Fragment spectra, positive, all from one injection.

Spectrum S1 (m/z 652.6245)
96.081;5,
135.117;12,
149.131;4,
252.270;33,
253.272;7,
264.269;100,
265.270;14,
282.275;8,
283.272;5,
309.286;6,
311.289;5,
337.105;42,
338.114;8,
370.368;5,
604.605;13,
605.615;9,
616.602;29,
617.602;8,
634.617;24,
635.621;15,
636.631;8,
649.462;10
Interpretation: Ion C41H82NO4+, likely [M+H]+ of C41H81NO4; structure open. Likely class: Sphingolipids. This scan alone may not settle the call. RT = 9.0 min.
Peak assignments: m/z 96.081 C6H10N+; m/z 135.117 C10H15+; m/z 252.270 C17H34N+; m/z 264.269 C18H34N+; m/z 370.368 C23H48NO2+; m/z 604.605 C40H78NO2+ (CH4O2 lost); m/z 616.602 C41H78NO2+ (2 H2O lost); m/z 634.617 C41H80NO3+ (H2O lost)

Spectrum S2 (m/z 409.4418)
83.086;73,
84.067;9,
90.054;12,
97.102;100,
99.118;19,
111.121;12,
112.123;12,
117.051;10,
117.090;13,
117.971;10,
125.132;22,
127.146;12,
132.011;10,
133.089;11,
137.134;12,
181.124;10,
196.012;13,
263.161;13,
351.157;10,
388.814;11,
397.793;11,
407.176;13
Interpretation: By mass alone: 99.118 C7H15+, 97.102 C7H13+, 83.086 C6H11+. RT = 8.9 min

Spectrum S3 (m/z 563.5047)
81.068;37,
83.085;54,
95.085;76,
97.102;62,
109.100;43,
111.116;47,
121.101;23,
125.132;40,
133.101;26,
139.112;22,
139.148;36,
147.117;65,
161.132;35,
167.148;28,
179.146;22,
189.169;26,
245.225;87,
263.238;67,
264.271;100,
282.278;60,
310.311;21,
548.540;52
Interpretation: Ion formula probably C36H67O4+. RT = 8.9 min.
Peak assignments: m/z 83.085 C6H11+; m/z 95.085 C7H11+; m/z 97.102 C7H13+; m/z 109.100 C8H13+; m/z 111.116 C8H15+; m/z 121.101 C9H13+; m/z 125.132 C9H17+; m/z 133.101 C10H13+; m/z 139.112 C9H15O+; m/z 139.148 C10H19+; m/z 147.117 C11H15+; m/z 161.132 C12H17+; m/z 263.238 C18H31O+

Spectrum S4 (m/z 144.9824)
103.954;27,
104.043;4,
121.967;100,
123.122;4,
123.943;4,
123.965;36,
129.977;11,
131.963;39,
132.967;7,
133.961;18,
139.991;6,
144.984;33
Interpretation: Likely inorganic or metal-containing ion. RT = 8.8 min

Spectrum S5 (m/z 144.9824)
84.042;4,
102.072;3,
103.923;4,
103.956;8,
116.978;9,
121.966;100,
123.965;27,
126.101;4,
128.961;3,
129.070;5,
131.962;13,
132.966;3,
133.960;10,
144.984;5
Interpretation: Likely inorganic or metal-containing ion. RT = 8.8 min

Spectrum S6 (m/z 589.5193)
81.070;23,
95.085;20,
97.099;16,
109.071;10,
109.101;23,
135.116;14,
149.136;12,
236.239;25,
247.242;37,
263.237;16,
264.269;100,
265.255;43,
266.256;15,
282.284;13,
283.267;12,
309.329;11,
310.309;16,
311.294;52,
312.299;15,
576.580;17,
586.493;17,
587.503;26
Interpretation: Ion formula probably C38H69O4+. RT = 8.8 min

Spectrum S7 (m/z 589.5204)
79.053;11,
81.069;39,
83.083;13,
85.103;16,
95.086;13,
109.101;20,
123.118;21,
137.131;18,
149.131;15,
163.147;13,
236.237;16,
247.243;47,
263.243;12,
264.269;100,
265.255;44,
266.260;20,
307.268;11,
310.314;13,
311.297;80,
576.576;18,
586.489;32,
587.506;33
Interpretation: Ion formula probably C38H69O4+. RT = 8.8 min

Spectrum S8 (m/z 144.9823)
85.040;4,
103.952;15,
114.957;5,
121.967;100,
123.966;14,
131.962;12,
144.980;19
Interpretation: Likely inorganic or metal-containing ion. RT = 8.8 min

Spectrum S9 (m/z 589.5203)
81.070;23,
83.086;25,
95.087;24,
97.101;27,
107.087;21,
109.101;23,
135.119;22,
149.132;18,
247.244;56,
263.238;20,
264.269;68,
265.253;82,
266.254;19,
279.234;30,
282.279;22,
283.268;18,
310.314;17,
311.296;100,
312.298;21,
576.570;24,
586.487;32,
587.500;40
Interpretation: The ion is C38H69O4+. This scan alone may not settle the call. RT = 8.8 min.
Peak assignments: m/z 81.070 C6H9+; m/z 83.086 C6H11+; m/z 95.087 C7H11+; m/z 97.101 C7H13+; m/z 109.101 C8H13+; m/z 149.132 C11H17+; m/z 247.244 C18H31+; m/z 263.238 C18H31O+; m/z 265.253 C18H33O+; m/z 311.296 C20H39O2+

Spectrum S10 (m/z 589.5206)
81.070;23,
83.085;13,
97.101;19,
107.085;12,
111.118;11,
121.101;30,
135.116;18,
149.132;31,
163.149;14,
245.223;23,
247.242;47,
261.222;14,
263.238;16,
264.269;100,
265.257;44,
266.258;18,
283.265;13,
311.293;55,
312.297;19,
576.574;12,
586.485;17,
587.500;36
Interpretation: The ion is C38H69O4+. This scan alone may not settle the call. RT = 8.8 min

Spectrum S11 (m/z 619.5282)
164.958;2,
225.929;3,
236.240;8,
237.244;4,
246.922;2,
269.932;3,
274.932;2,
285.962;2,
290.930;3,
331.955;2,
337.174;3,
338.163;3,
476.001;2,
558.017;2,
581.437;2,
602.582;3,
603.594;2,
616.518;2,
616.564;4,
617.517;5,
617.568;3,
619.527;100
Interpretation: Ion formula probably C37H72NaO5+. This ion alone may not settle the call. RT = 8.8 min

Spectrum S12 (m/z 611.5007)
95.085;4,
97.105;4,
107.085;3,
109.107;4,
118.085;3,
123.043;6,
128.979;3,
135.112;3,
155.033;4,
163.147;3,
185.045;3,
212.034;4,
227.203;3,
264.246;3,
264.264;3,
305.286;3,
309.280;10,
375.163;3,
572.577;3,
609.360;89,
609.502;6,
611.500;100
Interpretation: Ion formula probably C38H68NaO4+. This ion alone may not settle the call. RT = 9.0 min

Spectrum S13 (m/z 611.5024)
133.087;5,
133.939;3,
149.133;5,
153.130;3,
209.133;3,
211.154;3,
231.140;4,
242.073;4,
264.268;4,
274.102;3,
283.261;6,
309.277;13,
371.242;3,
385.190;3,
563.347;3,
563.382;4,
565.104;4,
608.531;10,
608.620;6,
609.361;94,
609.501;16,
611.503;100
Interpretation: Ion formula probably C40H67O4+. This scan alone may not settle the call. RT = 8.9 min

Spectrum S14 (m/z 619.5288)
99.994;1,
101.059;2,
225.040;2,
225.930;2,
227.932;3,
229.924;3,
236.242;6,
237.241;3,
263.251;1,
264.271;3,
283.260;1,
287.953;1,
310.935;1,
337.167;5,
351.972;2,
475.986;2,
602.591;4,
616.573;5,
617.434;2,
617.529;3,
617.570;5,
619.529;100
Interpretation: Ion formula probably C37H72NaO5+. This ion alone may not settle the call. RT = 8.8 min

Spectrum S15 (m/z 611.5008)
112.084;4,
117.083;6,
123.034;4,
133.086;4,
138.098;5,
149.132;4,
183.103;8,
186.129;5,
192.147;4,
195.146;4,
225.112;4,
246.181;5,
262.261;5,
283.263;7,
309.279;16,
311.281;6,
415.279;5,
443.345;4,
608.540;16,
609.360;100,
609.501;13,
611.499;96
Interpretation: Ion formula probably C38H68NaO4+. This ion alone may not settle the call. RT = 8.9 min

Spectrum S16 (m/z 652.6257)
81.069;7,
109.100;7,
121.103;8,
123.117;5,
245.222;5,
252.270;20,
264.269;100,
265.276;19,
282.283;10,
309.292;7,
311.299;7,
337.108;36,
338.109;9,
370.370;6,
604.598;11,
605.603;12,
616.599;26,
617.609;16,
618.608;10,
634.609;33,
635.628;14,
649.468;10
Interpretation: Ion C41H82NO4+, likely [M+H]+ of C41H81NO4; structure open. This scan alone may not settle the call. RT = 9.0 min.
Peak assignments: m/z 81.069 C6H9+; m/z 123.117 C9H15+; m/z 252.270 C17H34N+; m/z 264.269 C18H34N+; m/z 370.370 C23H48NO2+

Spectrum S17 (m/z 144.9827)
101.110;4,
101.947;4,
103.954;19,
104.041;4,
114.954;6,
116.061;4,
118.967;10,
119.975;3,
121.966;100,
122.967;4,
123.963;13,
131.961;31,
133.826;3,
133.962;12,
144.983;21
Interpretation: Likely inorganic or metal-containing ion. RT = 8.8 min

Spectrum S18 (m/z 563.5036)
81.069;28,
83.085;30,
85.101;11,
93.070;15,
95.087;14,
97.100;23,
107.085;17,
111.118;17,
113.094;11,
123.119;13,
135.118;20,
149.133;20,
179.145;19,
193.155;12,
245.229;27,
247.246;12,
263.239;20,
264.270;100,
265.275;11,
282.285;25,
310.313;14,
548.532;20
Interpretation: Ion formula probably C36H67O4+. This scan alone may not settle the call. Much of the strong signal is not assigned to this ion. RT = 9.0 min

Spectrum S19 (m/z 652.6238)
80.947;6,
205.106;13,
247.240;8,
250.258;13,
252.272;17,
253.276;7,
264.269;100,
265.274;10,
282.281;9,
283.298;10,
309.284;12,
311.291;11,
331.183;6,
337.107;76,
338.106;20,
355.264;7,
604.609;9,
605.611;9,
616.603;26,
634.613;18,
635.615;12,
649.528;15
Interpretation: Ion C41H82NO4+, likely [M+H]+ of C41H81NO4; structure open. RT = 8.9 min

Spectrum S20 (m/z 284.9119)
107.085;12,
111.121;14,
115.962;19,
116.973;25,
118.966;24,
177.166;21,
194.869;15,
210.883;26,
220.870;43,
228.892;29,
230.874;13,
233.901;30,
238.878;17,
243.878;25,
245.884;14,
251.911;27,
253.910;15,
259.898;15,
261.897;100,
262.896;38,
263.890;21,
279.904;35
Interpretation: Likely inorganic or metal-containing ion. RT = 8.8 min

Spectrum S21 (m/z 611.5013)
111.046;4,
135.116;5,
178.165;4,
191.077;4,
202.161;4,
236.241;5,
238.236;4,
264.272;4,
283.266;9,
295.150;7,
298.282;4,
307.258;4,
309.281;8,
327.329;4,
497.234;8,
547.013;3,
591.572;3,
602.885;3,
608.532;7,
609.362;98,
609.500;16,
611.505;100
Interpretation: Ion formula probably C40H67O4+. This scan alone may not settle the call. RT = 8.9 min

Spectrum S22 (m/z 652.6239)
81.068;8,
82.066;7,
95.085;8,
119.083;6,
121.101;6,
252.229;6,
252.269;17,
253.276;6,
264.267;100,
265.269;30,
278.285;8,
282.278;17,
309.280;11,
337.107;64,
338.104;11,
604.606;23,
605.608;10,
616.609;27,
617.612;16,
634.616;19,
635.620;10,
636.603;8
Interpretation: Ion formula probably C41H82NO4+. This scan alone may not settle the call. RT = 8.9 min

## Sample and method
Organism: Homo sapiens
Instrument: maXis
Extract: ethanol extraction
Material: stool
Clinical group: rotavirus vaccine non-responder
Recent antibiotic use: <6 months
Study: CMI - UVA Fecal Metabolomics 10.11.2018
